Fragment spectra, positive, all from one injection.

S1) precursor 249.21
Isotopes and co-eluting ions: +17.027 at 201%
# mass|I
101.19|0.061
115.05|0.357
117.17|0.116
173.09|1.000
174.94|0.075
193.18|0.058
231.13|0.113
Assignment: Tentative composition C13H29O4+. This spectrum alone may not be enough to confirm it. Elutes at 8.3 min. Collision energy 35.

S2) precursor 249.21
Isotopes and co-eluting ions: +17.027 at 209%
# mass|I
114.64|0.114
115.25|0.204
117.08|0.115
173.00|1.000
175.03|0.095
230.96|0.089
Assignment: Tentative composition C13H29O4+. This spectrum alone may not be enough to confirm it. Elutes at 8.4 min. Collision energy 35.

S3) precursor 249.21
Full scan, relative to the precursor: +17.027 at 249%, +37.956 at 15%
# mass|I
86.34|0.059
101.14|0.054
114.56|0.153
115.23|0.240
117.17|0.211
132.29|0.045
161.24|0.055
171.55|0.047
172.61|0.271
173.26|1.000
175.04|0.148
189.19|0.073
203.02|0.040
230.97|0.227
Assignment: Tentative composition C13H29O4+. This spectrum alone may not be enough to confirm it. Elutes at 8.5 min. Collision energy 35.

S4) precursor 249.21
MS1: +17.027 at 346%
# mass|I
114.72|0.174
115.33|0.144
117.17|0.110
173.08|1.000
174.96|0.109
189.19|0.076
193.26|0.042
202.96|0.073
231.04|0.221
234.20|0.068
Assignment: Tentative composition C13H29O4+. This spectrum alone may not be enough to confirm it. Elutes at 8.5 min. Collision energy 35.

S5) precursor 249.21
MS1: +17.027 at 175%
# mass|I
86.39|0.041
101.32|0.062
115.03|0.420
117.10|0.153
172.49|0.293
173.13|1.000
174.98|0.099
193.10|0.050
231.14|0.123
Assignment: Tentative composition C13H29O4+. This spectrum alone may not be enough to confirm it. Elutes at 8.6 min. Collision energy 35.

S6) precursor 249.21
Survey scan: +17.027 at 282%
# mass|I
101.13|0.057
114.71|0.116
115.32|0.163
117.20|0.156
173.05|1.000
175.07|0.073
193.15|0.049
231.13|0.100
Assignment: Tentative composition C13H29O4+. This spectrum alone may not be enough to confirm it. Elutes at 8.6 min. Collision energy 35.

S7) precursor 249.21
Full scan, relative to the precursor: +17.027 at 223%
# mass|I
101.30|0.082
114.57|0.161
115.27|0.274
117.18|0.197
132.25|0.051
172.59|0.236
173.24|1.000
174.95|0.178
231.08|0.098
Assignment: Tentative composition C13H29O4+. This spectrum alone may not be enough to confirm it. Elutes at 8.6 min. Collision energy 35.

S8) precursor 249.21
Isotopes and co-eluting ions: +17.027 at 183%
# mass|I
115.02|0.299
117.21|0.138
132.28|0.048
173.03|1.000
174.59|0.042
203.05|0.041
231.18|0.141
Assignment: Tentative composition C13H29O4+. This spectrum alone may not be enough to confirm it. Elutes at 8.7 min. Collision energy 35.

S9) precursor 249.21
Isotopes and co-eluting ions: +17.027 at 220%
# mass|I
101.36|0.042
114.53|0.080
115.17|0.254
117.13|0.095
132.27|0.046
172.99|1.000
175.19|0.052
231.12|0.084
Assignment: Tentative composition C13H29O4+. This spectrum alone may not be enough to confirm it. Elutes at 8.8 min. Collision energy 35.

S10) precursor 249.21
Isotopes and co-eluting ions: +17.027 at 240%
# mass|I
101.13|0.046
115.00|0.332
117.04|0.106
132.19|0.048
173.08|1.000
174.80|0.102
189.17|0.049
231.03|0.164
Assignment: Tentative composition C13H29O4+. This spectrum alone may not be enough to confirm it. Elutes at 9.6 min. Collision energy 35.

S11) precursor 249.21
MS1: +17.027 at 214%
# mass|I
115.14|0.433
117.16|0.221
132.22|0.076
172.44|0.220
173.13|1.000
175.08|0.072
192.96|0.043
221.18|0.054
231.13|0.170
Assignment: Tentative composition C13H29O4+. This spectrum alone may not be enough to confirm it. Elutes at 9.7 min. Collision energy 35.

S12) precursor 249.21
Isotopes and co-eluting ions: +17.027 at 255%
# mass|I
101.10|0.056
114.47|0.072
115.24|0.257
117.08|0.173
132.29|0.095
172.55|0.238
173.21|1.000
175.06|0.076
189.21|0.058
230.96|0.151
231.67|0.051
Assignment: Tentative composition C13H29O4+. This spectrum alone may not be enough to confirm it. Elutes at 9.7 min. Collision energy 35.

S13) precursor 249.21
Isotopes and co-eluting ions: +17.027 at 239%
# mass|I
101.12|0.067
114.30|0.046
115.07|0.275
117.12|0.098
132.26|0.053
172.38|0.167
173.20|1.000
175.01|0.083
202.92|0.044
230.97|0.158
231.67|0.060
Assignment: Tentative composition C13H29O4+. This spectrum alone may not be enough to confirm it. Elutes at 9.7 min. Collision energy 35.

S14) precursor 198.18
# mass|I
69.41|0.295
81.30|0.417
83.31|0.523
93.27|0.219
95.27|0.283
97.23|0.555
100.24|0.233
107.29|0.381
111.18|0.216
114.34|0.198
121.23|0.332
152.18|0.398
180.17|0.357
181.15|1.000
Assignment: Tentative composition C12H24NO+. This spectrum alone may not be enough to confirm it. Elutes at 10.4 min. Collision energy 35.

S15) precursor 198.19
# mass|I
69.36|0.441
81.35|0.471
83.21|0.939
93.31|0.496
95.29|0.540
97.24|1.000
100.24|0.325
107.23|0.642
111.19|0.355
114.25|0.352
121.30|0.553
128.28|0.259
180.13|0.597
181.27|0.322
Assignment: Tentative composition C12H24NO+. This spectrum alone may not be enough to confirm it. Elutes at 10.6 min. Collision energy 35.

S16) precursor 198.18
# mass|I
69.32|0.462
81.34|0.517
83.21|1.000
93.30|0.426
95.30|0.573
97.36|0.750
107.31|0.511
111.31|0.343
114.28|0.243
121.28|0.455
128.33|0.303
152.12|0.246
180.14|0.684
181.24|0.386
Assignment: Tentative composition C12H24NO+. This spectrum alone may not be enough to confirm it. Elutes at 10.6 min. Collision energy 35.

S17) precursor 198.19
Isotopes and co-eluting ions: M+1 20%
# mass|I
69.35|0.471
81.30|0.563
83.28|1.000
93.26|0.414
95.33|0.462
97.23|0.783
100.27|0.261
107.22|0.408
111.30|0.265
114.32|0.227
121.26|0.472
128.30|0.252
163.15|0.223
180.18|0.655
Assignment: Tentative composition C12H24NO+. This spectrum alone may not be enough to confirm it. Elutes at 10.6 min. Collision energy 35.

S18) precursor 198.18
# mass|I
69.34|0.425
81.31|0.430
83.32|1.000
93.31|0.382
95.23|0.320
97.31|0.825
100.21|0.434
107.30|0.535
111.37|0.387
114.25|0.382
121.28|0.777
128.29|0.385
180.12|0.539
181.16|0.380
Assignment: Tentative composition C12H24NO+. This spectrum alone may not be enough to confirm it. Elutes at 10.7 min. Collision energy 35.

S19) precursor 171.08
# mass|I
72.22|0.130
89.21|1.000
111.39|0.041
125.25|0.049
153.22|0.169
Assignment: Tentative composition C7H11N2O3+. This spectrum alone may not be enough to confirm it. Elutes at 10.7 min. Collision energy 35.

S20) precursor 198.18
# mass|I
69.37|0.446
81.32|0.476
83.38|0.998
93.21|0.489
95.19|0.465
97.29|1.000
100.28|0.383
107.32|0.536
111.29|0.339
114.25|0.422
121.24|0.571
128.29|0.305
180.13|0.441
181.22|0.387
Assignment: Tentative composition C12H24NO+. This spectrum alone may not be enough to confirm it. Elutes at 10.7 min. Collision energy 35.

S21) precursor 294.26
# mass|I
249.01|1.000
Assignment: Tentative composition C15H36NO4+. This spectrum alone may not be enough to confirm it. Elutes at 10.8 min. Collision energy 35.

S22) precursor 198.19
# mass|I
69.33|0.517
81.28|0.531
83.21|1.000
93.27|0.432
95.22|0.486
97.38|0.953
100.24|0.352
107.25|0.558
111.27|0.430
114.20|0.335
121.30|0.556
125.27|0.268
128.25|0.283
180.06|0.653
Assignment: Tentative composition C12H24NO+. This spectrum alone may not be enough to confirm it. Elutes at 10.9 min. Collision energy 35.

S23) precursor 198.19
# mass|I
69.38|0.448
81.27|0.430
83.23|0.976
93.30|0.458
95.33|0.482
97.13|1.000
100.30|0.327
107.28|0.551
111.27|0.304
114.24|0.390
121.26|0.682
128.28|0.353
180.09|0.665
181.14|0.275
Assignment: Tentative composition C12H24NO+. This spectrum alone may not be enough to confirm it. Elutes at 10.9 min. Collision energy 35.

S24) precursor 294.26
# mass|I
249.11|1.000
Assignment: Tentative composition C15H36NO4+. This spectrum alone may not be enough to confirm it. Elutes at 11.2 min. Collision energy 35.

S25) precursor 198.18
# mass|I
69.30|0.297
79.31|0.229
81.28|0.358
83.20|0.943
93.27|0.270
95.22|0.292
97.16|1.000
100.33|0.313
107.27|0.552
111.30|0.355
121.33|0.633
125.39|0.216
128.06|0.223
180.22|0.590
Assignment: Tentative composition C12H24NO+. This spectrum alone may not be enough to confirm it. Elutes at 11.3 min. Collision energy 35.

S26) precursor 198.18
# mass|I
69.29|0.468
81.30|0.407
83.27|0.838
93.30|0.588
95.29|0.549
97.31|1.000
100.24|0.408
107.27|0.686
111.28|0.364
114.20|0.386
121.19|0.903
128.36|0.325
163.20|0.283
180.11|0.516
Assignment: Tentative composition C12H24NO+. This spectrum alone may not be enough to confirm it. Elutes at 11.3 min. Collision energy 35.

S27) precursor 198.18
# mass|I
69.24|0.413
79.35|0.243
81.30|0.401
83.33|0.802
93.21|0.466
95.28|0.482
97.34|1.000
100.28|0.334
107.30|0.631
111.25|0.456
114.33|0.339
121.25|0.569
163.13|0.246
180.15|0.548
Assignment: Tentative composition C12H24NO+. This spectrum alone may not be enough to confirm it. Elutes at 11.3 min. Collision energy 35.

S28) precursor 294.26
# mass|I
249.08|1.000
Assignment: Tentative composition C15H36NO4+. This spectrum alone may not be enough to confirm it. Elutes at 11.3 min. Collision energy 35.

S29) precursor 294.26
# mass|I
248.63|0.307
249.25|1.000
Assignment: Tentative composition C15H36NO4+. This spectrum alone may not be enough to confirm it. Elutes at 11.4 min. Collision energy 35.

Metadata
Study organism: Spinacia oleracea
MS platform: LTQ-FT (Thermo Fisher Scientific)
Sample metadata: cultivar: Kurohaminstarland; organism: Spinacia oleracea; tissue: leaf
Dataset: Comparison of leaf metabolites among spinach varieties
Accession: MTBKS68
